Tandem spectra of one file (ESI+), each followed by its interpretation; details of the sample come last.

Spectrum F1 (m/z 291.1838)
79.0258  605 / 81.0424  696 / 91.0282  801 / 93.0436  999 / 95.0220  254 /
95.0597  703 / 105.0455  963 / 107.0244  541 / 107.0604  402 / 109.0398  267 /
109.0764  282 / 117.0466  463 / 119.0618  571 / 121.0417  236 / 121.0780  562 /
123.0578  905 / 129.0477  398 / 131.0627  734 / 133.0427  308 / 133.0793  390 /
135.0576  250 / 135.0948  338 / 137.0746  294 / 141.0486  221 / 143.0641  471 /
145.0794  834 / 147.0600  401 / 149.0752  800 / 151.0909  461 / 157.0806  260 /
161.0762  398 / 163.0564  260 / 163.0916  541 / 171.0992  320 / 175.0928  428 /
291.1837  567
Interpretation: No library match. No confident formula. By mass alone: 109.0764 C6H9N2+, 107.0604 C6H7N2+, 95.0597 C5H7N2+, 91.0282 C5H3N2+. It comes off at 3.8 min.

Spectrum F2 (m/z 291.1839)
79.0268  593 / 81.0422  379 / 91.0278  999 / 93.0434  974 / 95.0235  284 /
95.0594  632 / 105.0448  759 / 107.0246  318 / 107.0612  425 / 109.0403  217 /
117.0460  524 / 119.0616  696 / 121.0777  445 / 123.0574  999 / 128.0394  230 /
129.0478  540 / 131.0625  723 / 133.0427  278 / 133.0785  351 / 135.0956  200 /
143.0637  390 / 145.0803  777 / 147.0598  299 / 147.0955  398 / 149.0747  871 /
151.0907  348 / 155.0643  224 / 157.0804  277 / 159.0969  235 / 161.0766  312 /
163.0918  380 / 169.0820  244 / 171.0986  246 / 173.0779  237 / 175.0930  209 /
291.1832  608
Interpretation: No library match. No confident formula. By mass alone: 105.0448 C6H5N2+. It comes off at 3.8 min.

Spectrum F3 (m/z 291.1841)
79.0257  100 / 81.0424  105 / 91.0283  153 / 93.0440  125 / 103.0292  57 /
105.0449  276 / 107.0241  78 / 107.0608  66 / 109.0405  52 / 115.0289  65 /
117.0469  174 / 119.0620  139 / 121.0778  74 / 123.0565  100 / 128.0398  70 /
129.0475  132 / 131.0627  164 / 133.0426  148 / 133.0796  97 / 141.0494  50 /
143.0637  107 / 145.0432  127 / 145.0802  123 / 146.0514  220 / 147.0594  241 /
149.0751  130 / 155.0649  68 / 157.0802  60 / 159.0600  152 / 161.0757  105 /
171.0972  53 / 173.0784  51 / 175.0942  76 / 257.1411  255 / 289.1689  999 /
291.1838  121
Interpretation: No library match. No confident formula. By mass alone: 107.0608 C6H7N2+, 105.0449 C6H5N2+, 93.0440 C5H5N2+, 91.0283 C5H3N2+. It comes off at 3.7 min.

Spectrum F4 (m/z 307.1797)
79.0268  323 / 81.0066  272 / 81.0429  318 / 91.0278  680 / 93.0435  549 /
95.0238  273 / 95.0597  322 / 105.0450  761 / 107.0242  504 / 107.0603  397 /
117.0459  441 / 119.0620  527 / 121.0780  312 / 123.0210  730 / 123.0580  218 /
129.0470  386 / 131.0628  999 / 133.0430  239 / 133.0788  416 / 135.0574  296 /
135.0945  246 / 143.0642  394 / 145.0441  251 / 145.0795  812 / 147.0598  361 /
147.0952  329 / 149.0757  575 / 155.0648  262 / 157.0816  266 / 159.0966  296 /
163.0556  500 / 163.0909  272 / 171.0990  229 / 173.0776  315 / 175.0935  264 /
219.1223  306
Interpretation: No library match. No confident formula. By mass alone: 107.0603 C6H7N2+, 105.0450 C6H5N2+, 95.0597 C5H7N2+, 95.0238 C4H3N2O+. It comes off at 3.8 min.

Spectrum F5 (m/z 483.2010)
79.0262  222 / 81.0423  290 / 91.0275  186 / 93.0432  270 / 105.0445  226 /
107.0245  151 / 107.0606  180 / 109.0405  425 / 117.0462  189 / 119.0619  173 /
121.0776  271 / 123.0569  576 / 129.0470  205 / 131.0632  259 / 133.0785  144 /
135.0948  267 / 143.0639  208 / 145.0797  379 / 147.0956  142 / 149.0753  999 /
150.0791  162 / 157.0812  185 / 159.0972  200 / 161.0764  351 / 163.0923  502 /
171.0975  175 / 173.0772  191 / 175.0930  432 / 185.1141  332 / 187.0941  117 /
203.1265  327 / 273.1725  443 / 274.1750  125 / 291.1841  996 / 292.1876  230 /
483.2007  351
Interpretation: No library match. No confident formula. By mass alone: 107.0606 C6H7N2+, 105.0445 C6H5N2+. It comes off at 3.7 min.

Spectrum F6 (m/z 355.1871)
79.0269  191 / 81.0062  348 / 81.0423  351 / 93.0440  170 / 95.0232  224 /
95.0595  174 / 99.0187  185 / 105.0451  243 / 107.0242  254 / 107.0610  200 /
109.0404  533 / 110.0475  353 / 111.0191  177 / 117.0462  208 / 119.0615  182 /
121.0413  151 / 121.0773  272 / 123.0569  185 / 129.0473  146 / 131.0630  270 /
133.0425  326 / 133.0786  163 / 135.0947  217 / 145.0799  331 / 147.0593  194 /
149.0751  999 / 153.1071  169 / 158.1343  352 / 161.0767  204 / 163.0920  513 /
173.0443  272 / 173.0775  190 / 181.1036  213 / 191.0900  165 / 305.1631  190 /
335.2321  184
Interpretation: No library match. No confident formula. By mass alone: 111.0191 C4H3N2O2+, 105.0451 C6H5N2+, 99.0187 C3H3N2O2+, 95.0595 C5H7N2+, 95.0232 C4H3N2O+, 93.0440 C5H5N2+. It comes off at 3.7 min.

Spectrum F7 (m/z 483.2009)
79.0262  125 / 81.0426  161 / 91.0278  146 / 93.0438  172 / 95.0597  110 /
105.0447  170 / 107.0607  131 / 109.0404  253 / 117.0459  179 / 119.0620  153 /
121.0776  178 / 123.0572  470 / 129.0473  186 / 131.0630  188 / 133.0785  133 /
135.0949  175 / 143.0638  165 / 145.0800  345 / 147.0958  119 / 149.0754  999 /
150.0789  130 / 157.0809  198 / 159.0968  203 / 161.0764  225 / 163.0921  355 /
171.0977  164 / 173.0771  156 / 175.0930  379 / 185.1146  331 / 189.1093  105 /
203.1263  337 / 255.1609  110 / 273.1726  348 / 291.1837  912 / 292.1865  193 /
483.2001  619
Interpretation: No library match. No confident formula. By mass alone: 107.0607 C6H7N2+, 105.0447 C6H5N2+, 95.0597 C5H7N2+. It comes off at 3.7 min.

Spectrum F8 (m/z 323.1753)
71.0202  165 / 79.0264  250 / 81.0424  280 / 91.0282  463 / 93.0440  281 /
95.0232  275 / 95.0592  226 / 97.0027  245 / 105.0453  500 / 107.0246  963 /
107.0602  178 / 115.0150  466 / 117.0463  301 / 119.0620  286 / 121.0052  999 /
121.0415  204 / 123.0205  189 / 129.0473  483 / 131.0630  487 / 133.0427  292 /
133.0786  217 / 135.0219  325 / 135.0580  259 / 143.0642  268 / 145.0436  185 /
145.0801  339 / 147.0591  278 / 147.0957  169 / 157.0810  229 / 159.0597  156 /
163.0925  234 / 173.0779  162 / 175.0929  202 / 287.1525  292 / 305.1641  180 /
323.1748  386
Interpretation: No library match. No confident formula. Mass differences fit H2O to 305.1641, 2 H2O to 287.1525. By mass alone: 107.0602 C6H7N2+, 95.0232 C4H3N2O+, 93.0440 C5H5N2+, 91.0282 C5H3N2+. It comes off at 3.7 min.

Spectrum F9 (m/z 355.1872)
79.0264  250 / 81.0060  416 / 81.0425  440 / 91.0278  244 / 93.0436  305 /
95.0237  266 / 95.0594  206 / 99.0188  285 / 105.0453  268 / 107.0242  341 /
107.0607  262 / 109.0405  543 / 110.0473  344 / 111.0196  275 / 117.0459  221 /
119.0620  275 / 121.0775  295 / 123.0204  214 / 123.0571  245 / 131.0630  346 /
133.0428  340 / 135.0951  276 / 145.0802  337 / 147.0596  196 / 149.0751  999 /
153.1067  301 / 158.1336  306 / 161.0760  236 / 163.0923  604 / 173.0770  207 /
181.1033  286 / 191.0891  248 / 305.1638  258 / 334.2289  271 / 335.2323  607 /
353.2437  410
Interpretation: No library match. No confident formula. By mass alone: 107.0607 C6H7N2+, 99.0188 C3H3N2O2+, 95.0237 C4H3N2O+. It comes off at 3.7 min.

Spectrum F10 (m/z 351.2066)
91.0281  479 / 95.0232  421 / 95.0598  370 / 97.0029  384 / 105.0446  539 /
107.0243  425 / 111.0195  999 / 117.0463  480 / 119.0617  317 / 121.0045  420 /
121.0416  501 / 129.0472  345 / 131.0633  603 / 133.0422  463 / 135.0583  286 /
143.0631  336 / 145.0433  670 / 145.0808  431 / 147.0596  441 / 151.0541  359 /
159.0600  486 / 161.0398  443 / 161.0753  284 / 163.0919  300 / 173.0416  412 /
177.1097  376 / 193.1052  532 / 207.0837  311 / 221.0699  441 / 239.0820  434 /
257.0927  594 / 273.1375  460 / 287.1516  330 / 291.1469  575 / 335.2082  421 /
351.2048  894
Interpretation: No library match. No confident formula. By mass alone: 105.0446 C6H5N2+, 95.0598 C5H7N2+, 95.0232 C4H3N2O+. It comes off at 3.9 min.

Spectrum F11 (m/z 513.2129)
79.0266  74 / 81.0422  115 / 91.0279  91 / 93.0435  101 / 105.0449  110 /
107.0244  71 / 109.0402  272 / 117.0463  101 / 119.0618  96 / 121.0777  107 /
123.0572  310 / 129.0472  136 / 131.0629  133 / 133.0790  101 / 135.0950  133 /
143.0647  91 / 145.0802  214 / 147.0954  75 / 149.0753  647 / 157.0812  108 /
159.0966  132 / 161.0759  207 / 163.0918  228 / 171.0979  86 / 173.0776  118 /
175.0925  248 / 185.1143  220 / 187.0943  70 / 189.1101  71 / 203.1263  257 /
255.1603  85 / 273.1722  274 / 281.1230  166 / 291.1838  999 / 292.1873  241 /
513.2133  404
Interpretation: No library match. No confident formula. By mass alone: 105.0449 C6H5N2+. It comes off at 3.6 min.

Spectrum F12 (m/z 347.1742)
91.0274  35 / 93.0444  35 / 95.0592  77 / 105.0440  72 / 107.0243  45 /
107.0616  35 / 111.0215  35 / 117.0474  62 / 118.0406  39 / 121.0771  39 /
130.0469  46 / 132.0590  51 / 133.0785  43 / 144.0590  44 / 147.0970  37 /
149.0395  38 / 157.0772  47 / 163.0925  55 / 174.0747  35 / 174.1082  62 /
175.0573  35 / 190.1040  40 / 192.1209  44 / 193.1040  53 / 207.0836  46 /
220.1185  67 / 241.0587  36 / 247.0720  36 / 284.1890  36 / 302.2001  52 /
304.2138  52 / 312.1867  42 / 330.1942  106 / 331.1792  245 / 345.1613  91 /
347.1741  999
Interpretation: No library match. No confident formula. By mass alone: 105.0440 C6H5N2+, 93.0444 C5H5N2+. It comes off at 3.9 min.

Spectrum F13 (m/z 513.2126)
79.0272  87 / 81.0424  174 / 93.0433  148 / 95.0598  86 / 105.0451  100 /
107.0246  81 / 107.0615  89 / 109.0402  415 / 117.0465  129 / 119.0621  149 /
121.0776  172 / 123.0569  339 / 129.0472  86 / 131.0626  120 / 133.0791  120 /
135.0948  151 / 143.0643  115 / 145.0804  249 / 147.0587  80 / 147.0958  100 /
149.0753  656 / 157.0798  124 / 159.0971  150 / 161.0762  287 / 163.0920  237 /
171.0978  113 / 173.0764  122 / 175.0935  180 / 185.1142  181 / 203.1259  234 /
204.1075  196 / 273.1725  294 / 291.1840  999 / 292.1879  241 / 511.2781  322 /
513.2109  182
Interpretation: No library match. No confident formula. By mass alone: 105.0451 C6H5N2+, 95.0598 C5H7N2+. It comes off at 3.6 min.

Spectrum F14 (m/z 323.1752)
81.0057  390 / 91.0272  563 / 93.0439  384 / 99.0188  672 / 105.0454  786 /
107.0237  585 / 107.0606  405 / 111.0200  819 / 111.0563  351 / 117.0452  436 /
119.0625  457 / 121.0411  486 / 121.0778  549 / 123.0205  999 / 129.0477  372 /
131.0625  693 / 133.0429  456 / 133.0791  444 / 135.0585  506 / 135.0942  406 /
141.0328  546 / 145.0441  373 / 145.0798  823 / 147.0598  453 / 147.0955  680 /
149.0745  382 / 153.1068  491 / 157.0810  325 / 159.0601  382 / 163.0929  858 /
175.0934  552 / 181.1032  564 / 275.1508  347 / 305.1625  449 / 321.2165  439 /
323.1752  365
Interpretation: Ion formula probably C20H23N2O2+. Another ion of the same compound would help confirm this. Some main peaks are unassigned, so the spectrum may be mixed. It comes off at 3.6 min.

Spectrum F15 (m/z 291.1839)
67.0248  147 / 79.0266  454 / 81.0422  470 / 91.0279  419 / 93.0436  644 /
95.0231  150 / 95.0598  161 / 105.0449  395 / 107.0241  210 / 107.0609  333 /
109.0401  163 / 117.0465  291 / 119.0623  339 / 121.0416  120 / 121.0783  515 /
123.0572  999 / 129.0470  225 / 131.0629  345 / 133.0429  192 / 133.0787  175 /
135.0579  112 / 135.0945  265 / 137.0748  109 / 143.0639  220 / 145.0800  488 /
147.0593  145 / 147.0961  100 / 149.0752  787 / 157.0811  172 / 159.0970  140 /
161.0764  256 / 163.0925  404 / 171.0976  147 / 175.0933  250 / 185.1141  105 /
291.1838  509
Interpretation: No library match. No confident formula. By mass alone: 109.0401 C5H5N2O+, 107.0609 C6H7N2+, 105.0449 C6H5N2+, 95.0598 C5H7N2+. It comes off at 3.8 min.

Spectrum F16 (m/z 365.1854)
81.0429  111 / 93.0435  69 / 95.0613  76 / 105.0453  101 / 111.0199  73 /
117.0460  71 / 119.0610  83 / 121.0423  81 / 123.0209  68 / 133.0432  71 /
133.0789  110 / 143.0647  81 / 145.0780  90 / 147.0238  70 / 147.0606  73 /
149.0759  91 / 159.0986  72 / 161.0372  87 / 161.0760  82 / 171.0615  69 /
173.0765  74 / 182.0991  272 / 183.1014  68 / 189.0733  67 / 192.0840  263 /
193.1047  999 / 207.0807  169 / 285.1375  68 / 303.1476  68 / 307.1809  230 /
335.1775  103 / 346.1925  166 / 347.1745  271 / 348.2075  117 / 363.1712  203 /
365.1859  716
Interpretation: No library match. Tentative formulas, best first: C14H29N4O5S+ 0.09. Mass differences fit H2O to 347.1745. It comes off at 3.8 min.

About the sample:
Species: Cantharellus subalbidus
Mass spectrometer: impact HD
Setting: wild collected, mushroom festival, rural
Extract: methanol
Material: mushroom fruiting body tissue
Dataset: Mount Pisgah Mushrooms 2019 Samples
Accession: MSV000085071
